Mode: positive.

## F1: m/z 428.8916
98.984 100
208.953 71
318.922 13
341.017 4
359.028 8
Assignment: [M+H]+ of C9H15Cl6O4P; probably Tris(1,3-dichloro-2-propyl) phosphate, O=P(OC(CCl)CCl)(OC(CCl)CCl)OC(CCl)CCl or a near isomer. Likely class: Organic phosphoric acids and derivatives. (p = 0.77). Retention 86.9 min.
Fragment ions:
208.953 C3H8Cl2O4P+
Chance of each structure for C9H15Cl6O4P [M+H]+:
Tris(1,3-dichloro-2-propyl) phosphate, O=P(OC(CCl)CCl)(OC(CCl)CCl)OC(CCl)CCl 0.40
not listed 0.60

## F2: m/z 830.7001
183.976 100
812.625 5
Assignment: Tentative composition C48H97NO7P+. This scan alone may not settle the call. (p = 0.81). Retention 86.9 min.

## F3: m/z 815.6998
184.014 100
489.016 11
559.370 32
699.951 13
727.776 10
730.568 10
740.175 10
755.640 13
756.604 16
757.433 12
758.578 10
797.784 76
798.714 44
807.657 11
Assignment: Tentative composition C47H96N2O6P+. Retention 87.0 min.

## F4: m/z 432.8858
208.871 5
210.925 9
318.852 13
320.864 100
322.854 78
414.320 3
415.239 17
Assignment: Reads as inorganic or metal-containing ion. (p = 0.80). Retention 86.8 min.

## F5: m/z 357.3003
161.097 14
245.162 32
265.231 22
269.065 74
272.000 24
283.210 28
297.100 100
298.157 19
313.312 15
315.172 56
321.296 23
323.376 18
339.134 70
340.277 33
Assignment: Tentative composition C21H41O4+. This scan alone may not settle the call. Retention 87.2 min.

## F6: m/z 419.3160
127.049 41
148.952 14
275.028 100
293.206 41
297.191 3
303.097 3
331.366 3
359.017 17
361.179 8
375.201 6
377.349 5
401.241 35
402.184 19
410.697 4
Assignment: Tentative composition C26H43O4+. This scan alone may not settle the call. Much of the strong signal is not assigned to this ion. Retention 86.8 min.

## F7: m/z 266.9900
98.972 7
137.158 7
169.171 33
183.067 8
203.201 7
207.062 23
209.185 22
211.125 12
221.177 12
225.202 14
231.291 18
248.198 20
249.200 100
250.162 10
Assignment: Reads as inorganic or metal-containing ion. This scan alone may not settle the call. (p = 0.78). Retention 87.2 min.

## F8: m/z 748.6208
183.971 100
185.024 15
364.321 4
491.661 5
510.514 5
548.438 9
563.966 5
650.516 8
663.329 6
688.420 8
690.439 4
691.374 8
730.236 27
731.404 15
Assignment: Tentative composition C42H87NO7P+. This scan alone may not settle the call. Retention 87.1 min.

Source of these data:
Sample origin: Homo sapiens
Acquired on: LTQ Orbitrap Velos
Study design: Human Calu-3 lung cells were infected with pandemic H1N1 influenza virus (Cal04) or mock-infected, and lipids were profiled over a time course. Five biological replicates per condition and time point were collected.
Time: 36 h
Material: cultured lung cells, lipid extract
Method: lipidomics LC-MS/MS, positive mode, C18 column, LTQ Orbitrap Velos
Strain: Calu-3
Treatment: mock infection
Extract: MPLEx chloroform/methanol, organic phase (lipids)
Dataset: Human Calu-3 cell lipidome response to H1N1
